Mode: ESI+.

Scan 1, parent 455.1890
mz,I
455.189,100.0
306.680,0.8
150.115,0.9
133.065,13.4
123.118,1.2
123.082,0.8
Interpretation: [M+Na]+ of C20H32O10; best candidate, uncertain: 1,4,7,14,17,20-hexaoxacyclohexacosane-8,13,21,26-tetrone, O=C1CCCCC(=O)OCCOCCOC(=O)CCCCC(=O)OCCOCCO1. This ion alone may not settle the call. Retention time: 4.4 min.
Assigned peaks: 455.189 C20H32NaO10+ (precursor) | 133.065 C9H9O+ | 123.118 C9H15+ | 123.082 C8H11O+

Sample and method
Organism: Zea mays
Instrument: Q-Exactive
Run details: method: Q-Exactive LC-MS/MS; health: infected
Dataset: 3D-Maize I
